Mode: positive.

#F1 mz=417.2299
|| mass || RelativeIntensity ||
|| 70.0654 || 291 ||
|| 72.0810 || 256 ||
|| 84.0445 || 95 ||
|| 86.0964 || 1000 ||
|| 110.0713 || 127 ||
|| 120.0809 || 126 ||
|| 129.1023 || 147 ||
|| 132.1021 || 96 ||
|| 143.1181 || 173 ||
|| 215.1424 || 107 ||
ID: Small ions: 120.0809 C8H10N+, 86.0964 C5H12N+, 84.0445 C4H6NO+, 72.0810 C4H10N+, 70.0654 C4H8N+. No formula scored well. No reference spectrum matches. It comes off at 2.2 min.

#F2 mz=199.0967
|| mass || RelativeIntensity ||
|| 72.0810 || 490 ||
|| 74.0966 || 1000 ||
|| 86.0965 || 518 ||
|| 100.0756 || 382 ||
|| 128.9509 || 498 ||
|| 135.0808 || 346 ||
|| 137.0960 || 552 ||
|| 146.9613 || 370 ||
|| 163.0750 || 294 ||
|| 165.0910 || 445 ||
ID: Mass differences fit 2 H2O to 163.0750, CH2O2 + H2O to 135.0808. Small ions: 135.0808 C9H11O+. No formula scored well. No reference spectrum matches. It comes off at 2.2 min.

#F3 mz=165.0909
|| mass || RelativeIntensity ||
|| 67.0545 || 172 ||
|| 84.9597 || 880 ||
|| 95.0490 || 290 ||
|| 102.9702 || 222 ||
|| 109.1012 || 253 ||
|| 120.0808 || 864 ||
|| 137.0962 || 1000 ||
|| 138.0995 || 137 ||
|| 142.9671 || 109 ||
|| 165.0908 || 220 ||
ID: Mass differences fit CO to 137.0962. Small ions: 120.0808 C8H10N+, 109.1012 C8H13+, 67.0545 C5H7+. No formula scored well. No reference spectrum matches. It comes off at 2.2 min.

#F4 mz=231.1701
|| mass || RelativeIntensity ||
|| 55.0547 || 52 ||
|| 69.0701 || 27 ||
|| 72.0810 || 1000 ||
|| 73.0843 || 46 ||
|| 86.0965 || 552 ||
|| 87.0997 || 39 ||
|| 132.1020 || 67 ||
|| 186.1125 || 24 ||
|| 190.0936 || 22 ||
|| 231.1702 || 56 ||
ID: Ion C11H23N2O3+, likely [M+H]+ of C11H22N2O3; structure open. Confidence 0.96. It comes off at 2.2 min.
Structure candidates for C11H22N2O3 [M+H]+, most likely first: Valylleucine, CC(C)CC(NC(=O)C(N)C(C)C)C(=O)O: 0.13; ValylIsoleucine, CCC(C)C(NC(=O)C(N)C(C)C)C(=O)O: 0.09; something else: 0.78
Annotated peaks: 231.1702 = C11H23N2O3+ (precursor); 132.1020 = C6H14NO2+ (C5H9NO lost); 86.0965 = C5H12N+ (C6H11NO3 lost); 72.0810 = C4H10N+ (C7H13NO3 lost); 55.0547 = C4H7+ (C7H16N2O3 lost)

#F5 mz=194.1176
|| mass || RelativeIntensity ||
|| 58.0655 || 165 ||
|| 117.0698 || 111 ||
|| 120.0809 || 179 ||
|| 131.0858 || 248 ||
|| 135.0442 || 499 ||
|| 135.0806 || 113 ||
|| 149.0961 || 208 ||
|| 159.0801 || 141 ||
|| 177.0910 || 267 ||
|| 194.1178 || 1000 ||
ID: Ion C11H16NO2+, likely [M+H]+ of C11H15NO2; structure open. Confidence 0.82. It comes off at 2.2 min.
Annotated peaks: 194.1178 = C11H16NO2+ (precursor); 177.0910 = C11H13O2+ (NH3 lost); 159.0801 = C11H11O+ (H2O + NH3 lost); 149.0961 = C10H13O+ (CH3NO lost); 135.0806 = C9H11O+ (C2H5NO lost); 135.0442 = C8H7O2+ (C3H9N lost); 131.0858 = C10H11+ (CH5NO2 lost); 120.0809 = C8H10N+ (C3H6O2 lost); 117.0698 = C9H9+ (C2H7NO2 lost); 58.0655 = C3H8N+ (C8H8O2 lost)

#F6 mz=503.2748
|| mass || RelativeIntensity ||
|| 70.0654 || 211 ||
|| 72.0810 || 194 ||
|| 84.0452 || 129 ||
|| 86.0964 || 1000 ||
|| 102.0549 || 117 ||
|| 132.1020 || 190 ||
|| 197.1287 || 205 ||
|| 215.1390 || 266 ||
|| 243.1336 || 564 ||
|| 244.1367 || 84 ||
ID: Ion formula probably C22H39N4O9+. Confidence 0.58. It comes off at 2.2 min.
Structure candidates for C22H38N4O9 [M+H]+, most likely first: CC(C)CC(N)C(=O)NC(CCC(=O)O)C(=O)NC(CCC(=O)O)C(=O)NC(CC(C)C)C(=O)O: 0.07; CCC(C)C(NC(=O)C(CCC(=O)O)NC(=O)C(CCC(=O)O)NC(=O)C(N)CC(C)C)C(=O)O (in silico): 0.03; something else: 0.90
Annotated peaks: 243.1336 = C11H19N2O4+; 215.1390 = C10H19N2O3+; 197.1287 = C10H17N2O2+; 132.1020 = C6H14NO2+; 102.0549 = C4H8NO2+; 86.0964 = C5H12N+; 84.0452 = C4H6NO+; 72.0810 = C4H10N+; 70.0654 = C4H8N+

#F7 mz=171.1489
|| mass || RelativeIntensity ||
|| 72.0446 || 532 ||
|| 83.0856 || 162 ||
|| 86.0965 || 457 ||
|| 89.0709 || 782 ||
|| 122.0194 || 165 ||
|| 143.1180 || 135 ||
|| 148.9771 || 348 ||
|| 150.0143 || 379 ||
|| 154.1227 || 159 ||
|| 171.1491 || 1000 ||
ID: Tentatively 3-Cyclohexyl-1,1-dimethylurea, CN(C)C(=O)NC1CCCCC1 (C9H18N2O, [M+H]+). Confidence 0.60. It comes off at 2.2 min.
Structure candidates for C9H18N2O [M+H]+, most likely first: 3-Cyclohexyl-1,1-dimethylurea, CN(C)C(=O)NC1CCCCC1: 0.60; something else: 0.40
Annotated peaks: 171.1491 = C9H19N2O+ (precursor); 154.1227 = C9H16NO+ (NH3 lost); 143.1180 = C7H15N2O+ (C2H4 lost); 89.0709 = C3H9N2O+ (C6H10 lost); 86.0965 = C5H12N+ (C4H7NO lost); 83.0856 = C6H11+ (C3H8N2O lost); 72.0446 = C3H6NO+ (C6H13N lost)

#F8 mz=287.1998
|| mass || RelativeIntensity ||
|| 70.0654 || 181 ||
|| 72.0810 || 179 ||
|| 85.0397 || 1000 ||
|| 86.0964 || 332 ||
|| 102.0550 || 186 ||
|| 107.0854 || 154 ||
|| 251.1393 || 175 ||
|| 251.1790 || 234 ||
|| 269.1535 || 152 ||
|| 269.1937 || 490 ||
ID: Mass differences fit 2 H2O to 251.1790. Small ions: 107.0854 C8H11+, 86.0964 C5H12N+, 85.0397 C3H5N2O+, 72.0810 C4H10N+, 70.0654 C4H8N+. No formula scored well. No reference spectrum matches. It comes off at 2.2 min.

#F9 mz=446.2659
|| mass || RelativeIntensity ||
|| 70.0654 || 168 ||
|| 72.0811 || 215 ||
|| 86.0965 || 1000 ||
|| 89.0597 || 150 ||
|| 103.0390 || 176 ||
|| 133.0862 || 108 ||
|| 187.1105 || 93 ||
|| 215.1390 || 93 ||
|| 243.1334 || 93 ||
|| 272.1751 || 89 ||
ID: Small ions: 103.0390 C4H7O3+, 89.0597 C4H9O2+, 86.0965 C5H12N+, 72.0811 C4H10N+, 70.0654 C4H8N+. No formula scored well. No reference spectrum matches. It comes off at 2.2 min.

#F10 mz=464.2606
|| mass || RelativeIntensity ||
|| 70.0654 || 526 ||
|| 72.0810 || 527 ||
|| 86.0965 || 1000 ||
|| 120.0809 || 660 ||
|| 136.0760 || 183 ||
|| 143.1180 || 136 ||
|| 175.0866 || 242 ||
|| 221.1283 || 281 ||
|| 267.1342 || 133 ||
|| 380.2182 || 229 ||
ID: Small ions: 120.0809 C8H10N+, 86.0965 C5H12N+, 72.0810 C4H10N+, 70.0654 C4H8N+. No formula scored well. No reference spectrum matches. It comes off at 2.2 min.

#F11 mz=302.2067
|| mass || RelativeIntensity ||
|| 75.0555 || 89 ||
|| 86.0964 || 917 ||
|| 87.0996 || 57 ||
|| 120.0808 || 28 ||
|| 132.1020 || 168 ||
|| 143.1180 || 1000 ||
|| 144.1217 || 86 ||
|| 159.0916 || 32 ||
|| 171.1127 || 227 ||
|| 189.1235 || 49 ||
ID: [M+H]+ of C14H27N3O4; a weak lead is Gly-Leu-Ile, CCC(C)C(NC(=O)C(CC(C)C)NC(=O)CN)C(=O)O or something close to it. Confidence 0.50. It comes off at 2.2 min.
Structure candidates for C14H27N3O4 [M+H]+, most likely first: Gly-Ile-Ile, CCC(C)C(NC(=O)C(NC(=O)CN)C(C)CC)C(=O)O: 0.17; Gly-Leu-Ile, CCC(C)C(NC(=O)C(CC(C)C)NC(=O)CN)C(=O)O: 0.05; Gly-Ile-Leu, CCC(C)C(NC(=O)CN)C(=O)NC(CC(C)C)C(=O)O: 0.04; something else: 0.74
Annotated peaks: 189.1235 = C8H17N2O3+ (C6H11NO lost); 171.1127 = C8H15N2O2+ (C6H13NO2 lost); 143.1180 = C7H15N2O+ (C7H13NO3 lost); 132.1020 = C6H14NO2+ (C8H14N2O2 lost); 86.0964 = C5H12N+; 75.0555 = C2H7N2O+

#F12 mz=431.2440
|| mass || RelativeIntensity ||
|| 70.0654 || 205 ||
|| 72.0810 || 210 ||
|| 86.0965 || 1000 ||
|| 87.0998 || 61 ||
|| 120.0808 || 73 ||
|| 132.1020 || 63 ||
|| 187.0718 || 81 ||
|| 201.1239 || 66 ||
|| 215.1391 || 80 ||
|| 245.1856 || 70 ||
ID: Small ions: 120.0808 C8H10N+, 86.0965 C5H12N+, 72.0810 C4H10N+, 70.0654 C4H8N+. No formula scored well. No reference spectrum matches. It comes off at 2.2 min.

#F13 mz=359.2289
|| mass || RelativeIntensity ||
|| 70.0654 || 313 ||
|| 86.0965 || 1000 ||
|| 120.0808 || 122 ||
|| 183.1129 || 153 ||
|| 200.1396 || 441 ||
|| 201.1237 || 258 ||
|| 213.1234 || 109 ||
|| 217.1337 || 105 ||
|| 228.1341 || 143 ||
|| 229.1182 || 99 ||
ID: [M+H]+ of C16H30N4O5; a weak lead is Asn-Leu-Ile, CCC(C)C(NC(=O)C(CC(C)C)NC(=O)C(N)CC(N)=O)C(=O)O or something close to it. Likely class: Polypeptides. Confidence 0.52. It comes off at 2.3 min.
Annotated peaks: 229.1182 = C10H17N2O4+ (C6H14N2O lost); 228.1341 = C10H18N3O3+ (C6H13NO2 lost); 217.1337 = C13H17N2O+ (C3H14N2O4 lost); 213.1234 = C10H17N2O3+ (C6H14N2O2 lost); 201.1237 = C9H17N2O3+ (C7H14N2O2 lost); 200.1396 = C9H18N3O2+ (C7H13NO3 lost); 183.1129 = C9H15N2O2+ (C7H16N2O3 lost); 120.0808 = C8H10N+; 86.0965 = C5H12N+; 70.0654 = C4H8N+

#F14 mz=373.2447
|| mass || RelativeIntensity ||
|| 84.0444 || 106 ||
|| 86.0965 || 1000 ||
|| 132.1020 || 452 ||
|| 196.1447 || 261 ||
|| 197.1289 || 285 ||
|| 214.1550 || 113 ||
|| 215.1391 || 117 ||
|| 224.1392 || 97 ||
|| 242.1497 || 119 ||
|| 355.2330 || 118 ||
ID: [M+H]+ of C17H32N4O5; a weak lead is Gln-Leu-Ile, CCC(C)C(NC(=O)C(CC(C)C)NC(=O)C(N)CCC(N)=O)C(=O)O or something close to it. Confidence 0.51. It comes off at 2.3 min.
Annotated peaks: 355.2330 = C17H31N4O4+ (H2O lost); 242.1497 = C11H20N3O3+ (C6H13NO2 lost); 224.1392 = C11H18N3O2+ (C6H15NO3 lost); 215.1391 = C10H19N2O3+ (C7H14N2O2 lost); 214.1550 = C10H20N3O2+ (C7H13NO3 lost); 197.1289 = C10H17N2O2+ (C7H16N2O3 lost); 196.1447 = C10H18N3O+ (C7H15NO4 lost); 132.1020 = C6H14NO2+; 86.0965 = C5H12N+; 84.0444 = C4H6NO+

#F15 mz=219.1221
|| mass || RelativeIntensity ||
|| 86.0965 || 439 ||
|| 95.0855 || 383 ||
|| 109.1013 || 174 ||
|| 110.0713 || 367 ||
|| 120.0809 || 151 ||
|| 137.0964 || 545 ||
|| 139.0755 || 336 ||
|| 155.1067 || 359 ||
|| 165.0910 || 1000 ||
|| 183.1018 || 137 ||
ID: Mass differences fit 2 H2O to 183.1018, 3 H2O to 165.0910, CH2O2 + H2O to 155.1067. Small ions: 120.0809 C8H10N+, 109.1013 C8H13+, 95.0855 C7H11+, 86.0965 C5H12N+. No formula scored well. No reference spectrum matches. It comes off at 2.3 min.

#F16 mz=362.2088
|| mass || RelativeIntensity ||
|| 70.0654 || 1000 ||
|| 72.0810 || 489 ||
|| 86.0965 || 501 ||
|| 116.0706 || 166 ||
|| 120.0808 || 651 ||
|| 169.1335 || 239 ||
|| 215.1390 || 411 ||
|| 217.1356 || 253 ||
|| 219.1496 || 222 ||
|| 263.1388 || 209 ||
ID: Ion C19H28N3O4+, likely [M+H]+ of C19H27N3O4; structure open. Confidence 0.81. It comes off at 2.3 min.
Structure candidates for C19H27N3O4 [M+H]+, most likely first: Pro-Phe-Val, CC(C)C(NC(=O)C(Cc1ccccc1)NC(=O)C1CCCN1)C(=O)O: 0.09; Phe-Pro-Val, CC(C)C(NC(=O)C1CCCN1C(=O)C(N)Cc1ccccc1)C(=O)O: 0.03; something else: 0.88
Annotated peaks: 263.1388 = C14H19N2O3+ (C5H9NO lost); 219.1496 = C13H19N2O+ (C6H9NO3 lost); 215.1390 = C10H19N2O3+ (C9H9NO lost); 169.1335 = C9H17N2O+ (C10H11NO3 lost); 120.0808 = C8H10N+; 116.0706 = C5H10NO2+; 86.0965 = C5H12N+; 72.0810 = C4H10N+; 70.0654 = C4H8N+

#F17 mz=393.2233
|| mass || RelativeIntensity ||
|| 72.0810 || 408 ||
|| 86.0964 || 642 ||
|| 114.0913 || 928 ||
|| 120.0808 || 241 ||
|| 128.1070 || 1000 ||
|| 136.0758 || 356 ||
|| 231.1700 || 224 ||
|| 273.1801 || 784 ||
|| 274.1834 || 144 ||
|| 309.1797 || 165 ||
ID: Ion C17H33N2O8+, likely [M+H]+ of C17H32N2O8; structure open. Likely class: Carboxylic acids and derivatives. Confidence 0.85. It comes off at 2.3 min.
Annotated peaks: 309.1797 = C16H25N2O4+ (CH8O4 lost); 273.1801 = C13H25N2O4+ (C4H8O4 lost); 231.1700 = C11H23N2O3+ (C6H10O5 lost); 136.0758 = C8H10NO+; 128.1070 = C7H14NO+; 120.0808 = C8H10N+; 114.0913 = C6H12NO+; 86.0964 = C5H12N+; 72.0810 = C4H10N+

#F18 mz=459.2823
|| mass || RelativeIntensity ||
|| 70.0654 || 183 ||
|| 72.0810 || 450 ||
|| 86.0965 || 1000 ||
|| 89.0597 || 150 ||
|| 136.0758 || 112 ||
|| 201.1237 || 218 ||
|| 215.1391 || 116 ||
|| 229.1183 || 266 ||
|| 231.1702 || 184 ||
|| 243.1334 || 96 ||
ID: Ion formula probably C21H39N4O7+. Confidence 0.70. It comes off at 2.3 min.
Annotated peaks: 243.1334 = C11H19N2O4+; 231.1702 = C11H23N2O3+; 229.1183 = C10H17N2O4+; 215.1391 = C10H19N2O3+; 201.1237 = C9H17N2O3+; 136.0758 = C8H10NO+; 89.0597 = C4H9O2+; 86.0965 = C5H12N+; 72.0810 = C4H10N+; 70.0654 = C4H8N+

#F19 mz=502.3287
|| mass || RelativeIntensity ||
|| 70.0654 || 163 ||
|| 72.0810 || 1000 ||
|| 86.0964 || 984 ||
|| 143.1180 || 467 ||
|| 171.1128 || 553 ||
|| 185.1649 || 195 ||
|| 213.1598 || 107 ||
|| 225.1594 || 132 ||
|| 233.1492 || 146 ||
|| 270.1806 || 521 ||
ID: Small ions: 86.0964 C5H12N+, 72.0810 C4H10N+, 70.0654 C4H8N+. No formula scored well. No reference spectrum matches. It comes off at 2.3 min.

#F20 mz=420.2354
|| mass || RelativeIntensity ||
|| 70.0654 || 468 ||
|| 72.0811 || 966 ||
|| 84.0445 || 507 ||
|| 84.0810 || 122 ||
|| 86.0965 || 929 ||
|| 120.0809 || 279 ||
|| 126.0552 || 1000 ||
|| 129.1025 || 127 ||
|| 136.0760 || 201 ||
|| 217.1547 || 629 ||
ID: Ion formula probably C18H34N3O8+. Confidence 0.52. It comes off at 2.3 min.
Annotated peaks: 217.1547 = C10H21N2O3+; 136.0760 = C8H10NO+; 129.1025 = C6H13N2O+; 126.0552 = C6H8NO2+; 120.0809 = C8H10N+; 86.0965 = C5H12N+; 84.0810 = C5H10N+; 84.0445 = C4H6NO+; 72.0811 = C4H10N+; 70.0654 = C4H8N+

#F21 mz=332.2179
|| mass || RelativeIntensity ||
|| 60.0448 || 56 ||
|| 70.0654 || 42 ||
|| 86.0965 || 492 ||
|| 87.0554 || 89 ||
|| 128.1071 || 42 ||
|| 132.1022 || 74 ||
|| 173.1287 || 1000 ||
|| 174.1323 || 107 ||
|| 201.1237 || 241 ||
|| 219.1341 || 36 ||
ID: [M+H]+ of C15H29N3O5; a weak lead is Ser-Ile-Leu, CCC(C)C(NC(=O)C(N)CO)C(=O)NC(CC(C)C)C(=O)O or something close to it. Confidence 0.51. It comes off at 2.3 min.
Structure candidates for C15H29N3O5 [M+H]+, most likely first: Ser-Ile-Ile, CCC(C)C(NC(=O)C(NC(=O)C(N)CO)C(C)CC)C(=O)O: 0.16; Ser-Ile-Leu, CCC(C)C(NC(=O)C(N)CO)C(=O)NC(CC(C)C)C(=O)O: 0.10; Ser-Leu-Leu, CC(C)CC(NC(=O)C(CC(C)C)NC(=O)C(N)CO)C(=O)O: 0.04; Ser-Leu-Ile, CCC(C)C(NC(=O)C(CC(C)C)NC(=O)C(N)CO)C(=O)O: 0.04; something else: 0.66
Annotated peaks: 201.1237 = C9H17N2O3+ (C6H13NO2 lost); 173.1287 = C8H17N2O2+ (C7H13NO3 lost); 132.1022 = C6H14NO2+; 128.1071 = C7H14NO+; 87.0554 = C3H7N2O+; 86.0965 = C5H12N+; 70.0654 = C4H8N+; 60.0448 = C2H6NO+

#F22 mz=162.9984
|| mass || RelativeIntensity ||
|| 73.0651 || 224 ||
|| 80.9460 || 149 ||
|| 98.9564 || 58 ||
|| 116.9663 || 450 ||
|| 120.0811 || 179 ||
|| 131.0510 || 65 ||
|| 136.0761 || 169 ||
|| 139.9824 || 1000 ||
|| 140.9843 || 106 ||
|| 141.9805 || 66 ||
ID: Reads as inorganic or metal-containing ion. Confidence 0.80. It comes off at 2.3 min.

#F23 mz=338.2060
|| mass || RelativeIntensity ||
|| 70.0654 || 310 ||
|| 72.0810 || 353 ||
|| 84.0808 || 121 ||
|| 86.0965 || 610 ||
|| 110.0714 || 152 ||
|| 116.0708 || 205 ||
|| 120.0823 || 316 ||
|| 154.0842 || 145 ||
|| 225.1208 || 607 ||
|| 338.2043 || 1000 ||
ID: Ion C15H29N3NaO4+, likely [M+Na]+ of C15H29N3O4; structure open. A better scan would help confirm this. Confidence 0.80. It comes off at 2.3 min.
Annotated peaks: 338.2043 = C15H29N3NaO4+ (precursor); 225.1208 = C9H18N2NaO3+ (C6H11NO lost); 154.0842 = C6H13NNaO2+ (C9H16N2O2 lost); 116.0708 = C5H10NO2+; 110.0714 = C5H8N3+; 86.0965 = C5H12N+; 84.0808 = C5H10N+; 72.0810 = C4H10N+; 70.0654 = C4H8N+

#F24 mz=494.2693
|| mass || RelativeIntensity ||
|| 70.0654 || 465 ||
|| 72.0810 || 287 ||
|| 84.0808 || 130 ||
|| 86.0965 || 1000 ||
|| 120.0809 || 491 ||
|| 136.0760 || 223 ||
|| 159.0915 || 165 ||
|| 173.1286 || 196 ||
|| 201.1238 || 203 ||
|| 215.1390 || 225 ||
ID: Small ions: 159.0915 C10H11N2+, 120.0809 C8H10N+, 86.0965 C5H12N+, 84.0808 C5H10N+, 72.0810 C4H10N+, 70.0654 C4H8N+. No formula scored well. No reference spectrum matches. It comes off at 2.4 min.

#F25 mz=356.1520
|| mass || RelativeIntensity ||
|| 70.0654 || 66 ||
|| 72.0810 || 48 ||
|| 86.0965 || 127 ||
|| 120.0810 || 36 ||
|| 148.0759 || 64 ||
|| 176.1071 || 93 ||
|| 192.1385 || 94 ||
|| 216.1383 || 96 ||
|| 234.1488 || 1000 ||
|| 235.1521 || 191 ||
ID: Small ions: 86.0965 C5H12N+, 70.0654 C4H8N+. No formula scored well. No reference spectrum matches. It comes off at 2.4 min.

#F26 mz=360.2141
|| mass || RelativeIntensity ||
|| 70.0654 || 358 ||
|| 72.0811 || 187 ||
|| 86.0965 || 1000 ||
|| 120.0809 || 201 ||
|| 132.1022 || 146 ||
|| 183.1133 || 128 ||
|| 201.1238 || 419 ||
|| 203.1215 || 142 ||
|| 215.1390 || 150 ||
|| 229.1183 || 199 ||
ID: [M+H]+ of C16H29N3O6; a weak lead is Leu-Asp-Ile, CCC(C)C(NC(=O)C(CC(=O)O)NC(=O)C(N)CC(C)C)C(=O)O or something close to it. Confidence 0.51. It comes off at 2.4 min.
Annotated peaks: 229.1183 = C10H17N2O4+ (C6H13NO2 lost); 215.1390 = C10H19N2O3+ (C6H11NO3 lost); 201.1238 = C9H17N2O3+ (C7H13NO3 lost); 183.1133 = C9H15N2O2+ (C7H15NO4 lost); 132.1022 = C6H14NO2+; 120.0809 = C8H10N+; 86.0965 = C5H12N+; 72.0811 = C4H10N+; 70.0654 = C4H8N+

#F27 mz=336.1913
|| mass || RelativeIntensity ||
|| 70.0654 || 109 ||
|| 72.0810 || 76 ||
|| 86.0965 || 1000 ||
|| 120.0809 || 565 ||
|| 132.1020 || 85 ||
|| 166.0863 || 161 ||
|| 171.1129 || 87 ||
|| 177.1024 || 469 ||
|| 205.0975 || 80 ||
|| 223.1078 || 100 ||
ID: [M+H]+ of C17H25N3O4; a weak lead is Ile-Gly-Phe, CCC(C)C(N)C(=O)NCC(=O)NC(Cc1ccccc1)C(=O)O or something close to it. Likely class: Polypeptides. Confidence 0.59. It comes off at 2.4 min.
Structure candidates for C17H25N3O4 [M+H]+, most likely first: Ile-Gly-Phe, CCC(C)C(N)C(=O)NCC(=O)NC(Cc1ccccc1)C(=O)O: 0.59; Leu-Gly-Phe, CC(C)CC(N)C(=O)NCC(=O)NC(Cc1ccccc1)C(=O)O: 0.15; something else: 0.26
Annotated peaks: 223.1078 = C11H15N2O3+ (C6H11NO lost); 205.0975 = C11H13N2O2+ (C6H13NO2 lost); 177.1024 = C10H13N2O+ (C7H13NO3 lost); 171.1129 = C8H15N2O2+ (C9H11NO2 lost); 166.0863 = C9H12NO2+ (C8H14N2O2 lost); 132.1020 = C6H14NO2+; 120.0809 = C8H10N+; 86.0965 = C5H12N+; 72.0810 = C4H10N+; 70.0654 = C4H8N+

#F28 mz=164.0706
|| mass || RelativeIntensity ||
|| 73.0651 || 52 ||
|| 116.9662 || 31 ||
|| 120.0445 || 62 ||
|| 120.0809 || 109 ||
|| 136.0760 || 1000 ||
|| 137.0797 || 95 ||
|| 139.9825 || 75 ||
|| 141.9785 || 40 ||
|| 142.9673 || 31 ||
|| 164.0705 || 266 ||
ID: [M+H-H2O]+ of C9H11NO3; a weak lead is Tyrosine, NC(Cc1ccc(O)cc1)C(=O)O or something close to it. Confidence 0.57. It comes off at 2.4 min.
Structure candidates for C9H11NO3 [M+H-H2O]+, most likely first: Tyrosine, NC(Cc1ccc(O)cc1)C(=O)O: 0.07; 3-Hydroxyphenylalanine, NC(Cc1cccc(O)c1)C(=O)O: 0.03; something else: 0.90
Annotated peaks: 164.0705 = C9H10NO2+ (precursor); 136.0760 = C8H10NO+ (CO lost); 120.0809 = C8H10N+ (CO2 lost); 120.0445 = C7H6NO+ (C2H4O lost)

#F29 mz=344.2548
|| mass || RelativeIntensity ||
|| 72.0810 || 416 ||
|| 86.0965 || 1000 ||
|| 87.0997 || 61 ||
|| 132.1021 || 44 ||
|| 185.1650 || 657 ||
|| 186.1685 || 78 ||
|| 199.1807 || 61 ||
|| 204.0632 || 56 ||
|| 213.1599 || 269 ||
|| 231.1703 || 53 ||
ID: [M+H]+ of C17H33N3O4; a weak lead is Val-Leu-Ile, CCC(C)C(NC(=O)C(CC(C)C)NC(=O)C(N)C(C)C)C(=O)O or something close to it. Likely class: Polypeptides. Confidence 0.52. It comes off at 2.4 min.
Structure candidates for C17H33N3O4 [M+H]+, most likely first: Val-Ile-Ile, CCC(C)C(NC(=O)C(NC(=O)C(N)C(C)C)C(C)CC)C(=O)O: 0.06; Val-Ile-Leu, CCC(C)C(NC(=O)C(N)C(C)C)C(=O)NC(CC(C)C)C(=O)O: 0.04; Val-Leu-Ile, CCC(C)C(NC(=O)C(CC(C)C)NC(=O)C(N)C(C)C)C(=O)O: 0.03; something else: 0.87
Annotated peaks: 231.1703 = C11H23N2O3+ (C6H11NO lost); 213.1599 = C11H21N2O2+ (C6H13NO2 lost); 199.1807 = C11H23N2O+ (C6H11NO3 lost); 185.1650 = C10H21N2O+ (C7H13NO3 lost); 132.1021 = C6H14NO2+; 86.0965 = C5H12N+; 72.0810 = C4H10N+

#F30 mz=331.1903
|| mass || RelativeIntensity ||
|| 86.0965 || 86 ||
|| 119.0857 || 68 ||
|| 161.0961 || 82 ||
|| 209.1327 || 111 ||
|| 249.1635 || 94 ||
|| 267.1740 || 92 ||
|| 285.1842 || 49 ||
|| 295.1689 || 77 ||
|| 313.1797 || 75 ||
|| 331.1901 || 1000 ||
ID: Mass differences fit H2O to 313.1797, 2 H2O to 295.1689, CH2O2 to 285.1842, CH2O2 + H2O to 267.1740. Small ions: 119.0857 C9H11+, 86.0965 C5H12N+. No formula scored well. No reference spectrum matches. It comes off at 2.4 min.

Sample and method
Organism or sample type: Mus musculus
MS platform: Q-Exactive
Preparation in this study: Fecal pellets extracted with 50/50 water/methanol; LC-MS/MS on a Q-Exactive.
Dose: 8 weeks
Cage: 3
Setting: On counter
Time: collection 5
Material: feces
Treatment: room air control
Medium: high-fat diet
Extract: 50/50 water/methanol
Latitude and longitude as deposited: 32.84 N, 117.26 W
Genotype: LDLR knockout
Dataset: Mouse Fecal Metabolites
Repository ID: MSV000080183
